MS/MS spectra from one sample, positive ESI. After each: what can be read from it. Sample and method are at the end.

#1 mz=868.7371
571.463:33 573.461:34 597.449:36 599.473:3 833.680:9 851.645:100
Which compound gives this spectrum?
Ion formula probably C55H98NO6+. Some main peaks are unassigned, so the spectrum may be mixed. RT = 1574 s

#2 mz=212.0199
165.978:1[C7H4NS2+] 167.994:22[C7H6NS2+] 194.009:32[C9H8NS2+] 212.020:100[C9H10NOS2+ precursor]
What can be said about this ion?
Likely 2-(1,3-benzothiazol-2-ylsulfanyl)ethanol, OCCSc1nc2ccccc2s1 (C9H9NOS2, [M+H]+). Likely class: Benzothiazoles. RT = 207 s.
Ranked candidates for C9H9NOS2 [M+H]+: 79% 2-(1,3-benzothiazol-2-ylsulfanyl)ethanol, OCCSc1nc2ccccc2s1 | 21% other

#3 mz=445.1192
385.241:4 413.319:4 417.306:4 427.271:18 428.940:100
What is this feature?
Likely siloxane background ion. A better scan would help confirm this. RT = 573 s

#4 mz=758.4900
146.982:3 184.073:18 575.427:100[C33H60NaO6+] 699.420:74[C35H65NaO10P+] 758.495:18[C38H74NNaO10P+ precursor]
Annotation?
Tentatively the lipid PC 30:1;O2 (C38H74NO10P, [M+Na]+). RT = 629 s

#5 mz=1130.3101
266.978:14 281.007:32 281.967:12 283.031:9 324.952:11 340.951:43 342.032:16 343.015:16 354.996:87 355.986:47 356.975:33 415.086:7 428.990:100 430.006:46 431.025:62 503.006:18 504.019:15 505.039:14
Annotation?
Likely siloxane background ion. A better scan would help confirm this. RT = 1522 s

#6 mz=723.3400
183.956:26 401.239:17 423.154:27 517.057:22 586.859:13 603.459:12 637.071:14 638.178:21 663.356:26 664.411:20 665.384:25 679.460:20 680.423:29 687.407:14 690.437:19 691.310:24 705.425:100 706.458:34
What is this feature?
Ion formula probably C35H58NaO10P2+. Another ion of the same compound would help confirm this. RT = 518 s

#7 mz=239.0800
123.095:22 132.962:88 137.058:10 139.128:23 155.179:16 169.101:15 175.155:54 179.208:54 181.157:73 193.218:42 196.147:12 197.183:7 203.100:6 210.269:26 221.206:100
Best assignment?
No confident formula. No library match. RT = 497 s

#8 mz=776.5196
146.982:42[C2H5NaO4P+] 184.073:39 185.077:7 285.243:7[C17H33O3+] 489.238:4[C25H39NaO6P+] 571.473:17[C37H63O4+] 593.455:100 717.447:19[C39H67NaO8P+] 776.519:5[C42H76NNaO8P+ precursor]
What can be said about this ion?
Tentatively the lipid PC 34:4 (C42H76NO8P, [M+Na]+). RT = 989 s

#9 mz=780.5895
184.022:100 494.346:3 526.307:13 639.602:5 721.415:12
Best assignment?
Ion formula probably C45H83NO7P+. Some main peaks are unassigned, so the spectrum may be mixed. RT = 1212 s

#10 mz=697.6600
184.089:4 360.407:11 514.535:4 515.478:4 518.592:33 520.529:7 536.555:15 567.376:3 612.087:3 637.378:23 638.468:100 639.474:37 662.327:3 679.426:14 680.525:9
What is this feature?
Ion formula probably C44H86N2NaO2+. Another ion of the same compound would help confirm this. Some main peaks are unassigned, so the spectrum may be mixed. RT = 829 s

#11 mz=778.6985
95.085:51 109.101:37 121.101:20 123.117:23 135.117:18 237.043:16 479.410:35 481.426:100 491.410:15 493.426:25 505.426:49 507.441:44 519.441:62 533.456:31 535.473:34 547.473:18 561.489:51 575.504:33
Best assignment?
Fragments with one fitting formula: 135.117 C10H15+, 123.117 C9H15+, 121.101 C9H13+, 109.101 C8H13+, 95.085 C7H11+. No confident formula. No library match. RT = 1578 s

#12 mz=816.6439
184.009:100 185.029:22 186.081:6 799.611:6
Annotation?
Ion formula probably C46H91NO8P+. A better scan would help confirm this. RT = 1387 s

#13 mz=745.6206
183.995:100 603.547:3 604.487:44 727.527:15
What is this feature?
Ion formula probably C42H86N2O6P+. A better scan would help confirm this. RT = 1255 s

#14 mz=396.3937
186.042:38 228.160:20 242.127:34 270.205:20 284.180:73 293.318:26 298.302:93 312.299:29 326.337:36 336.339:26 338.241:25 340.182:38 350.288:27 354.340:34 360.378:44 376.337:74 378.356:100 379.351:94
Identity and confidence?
No confident formula. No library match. RT = 829 s

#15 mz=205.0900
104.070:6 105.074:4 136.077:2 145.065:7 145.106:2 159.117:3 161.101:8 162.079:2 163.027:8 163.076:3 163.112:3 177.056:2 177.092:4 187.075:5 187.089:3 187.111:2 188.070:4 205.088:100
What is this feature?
Neutral losses: CO2 to 161.101. Fragments with one fitting formula: 159.117 C12H15+. No confident formula. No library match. RT = 134 s

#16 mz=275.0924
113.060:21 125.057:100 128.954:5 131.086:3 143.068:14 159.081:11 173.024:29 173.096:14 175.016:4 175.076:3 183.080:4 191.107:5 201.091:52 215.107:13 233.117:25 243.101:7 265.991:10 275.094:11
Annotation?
Neutral losses: C2H2O3 to 201.091. Fragments with one fitting formula: 113.060 C6H9O2+. No confident formula. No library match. RT = 176 s

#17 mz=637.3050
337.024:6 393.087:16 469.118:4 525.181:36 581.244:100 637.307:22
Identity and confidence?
Neutral losses: C4H8 to 581.244. Tentative formulas, best first: C29H49O15+ 0.88. Assuming C29H49O15+: main product ions: 581.244 C25H41O15+, 525.181 C21H33O15+, 393.087 C11H21O15+, 337.024 C7H13O15+. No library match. RT = 500 s

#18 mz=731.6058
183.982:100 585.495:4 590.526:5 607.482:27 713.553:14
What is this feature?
Ion formula probably C41H84N2O6P+. A better scan would help confirm this. Some main peaks are unassigned, so the spectrum may be mixed. RT = 1199 s

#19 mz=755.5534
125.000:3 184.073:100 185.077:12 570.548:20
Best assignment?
Tentative formulas, best first: C38H80N2O10P+ 0.13. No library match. RT = 946 s

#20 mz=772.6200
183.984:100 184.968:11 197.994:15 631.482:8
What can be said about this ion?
Ion formula probably C44H87NO7P+. A better scan would help confirm this. Some main peaks are unassigned, so the spectrum may be mixed. RT = 1304 s

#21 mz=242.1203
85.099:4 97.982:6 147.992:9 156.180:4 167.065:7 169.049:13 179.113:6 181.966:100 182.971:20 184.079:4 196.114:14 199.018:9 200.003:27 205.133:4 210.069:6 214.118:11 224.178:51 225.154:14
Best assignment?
Neutral losses: CH2O2 to 196.114. No confident formula. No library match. RT = 1485 s

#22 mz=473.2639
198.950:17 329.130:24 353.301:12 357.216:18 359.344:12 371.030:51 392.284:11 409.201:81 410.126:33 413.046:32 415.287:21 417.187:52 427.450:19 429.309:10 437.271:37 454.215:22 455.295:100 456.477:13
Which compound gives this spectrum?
Ion formula probably C26H37N2O6+. Some main peaks are unassigned, so the spectrum may be mixed. RT = 240 s

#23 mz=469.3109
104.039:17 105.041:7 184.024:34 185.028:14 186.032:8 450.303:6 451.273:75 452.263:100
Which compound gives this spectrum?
Ion formula probably C22H47NO7P+. The selected precursor is its M+1 isotope peak. RT = 376 s

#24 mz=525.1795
147.117:8[C11H15+] 239.047:6[C11H12O4P+] 284.870:4 337.024:75[C11H15O8P2+] 413.055:34[C17H19O8P2+] 469.118:100[C21H27O8P2+] 525.181:62[C25H35O8P2+ precursor]
What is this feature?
Ion formula probably C25H35O8P2+. RT = 314 s.
Ranked candidates for C25H34O8P2 [M+H]+: 13% CC(C)(C)c1ccc(OP2(=O)OCC3(COP(=O)(Oc4ccccc4)OC3)CO2)c(C(C)(C)C)c1 (in silico) | 87% other

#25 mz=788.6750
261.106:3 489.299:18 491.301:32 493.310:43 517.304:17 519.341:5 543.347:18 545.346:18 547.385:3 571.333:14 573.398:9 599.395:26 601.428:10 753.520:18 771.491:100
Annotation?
The ion is C49H90NO6+. A better scan would help confirm this. Some main peaks are unassigned, so the spectrum may be mixed. RT = 1530 s

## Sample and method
Species: Homo sapiens
Mass spectrometer: LTQ Velos ETD
Preparation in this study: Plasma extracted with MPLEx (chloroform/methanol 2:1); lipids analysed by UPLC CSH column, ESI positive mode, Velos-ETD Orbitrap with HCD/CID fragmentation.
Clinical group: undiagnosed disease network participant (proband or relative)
Method: LC-MS/MS lipidomics, positive mode
Material: blood plasma
Title: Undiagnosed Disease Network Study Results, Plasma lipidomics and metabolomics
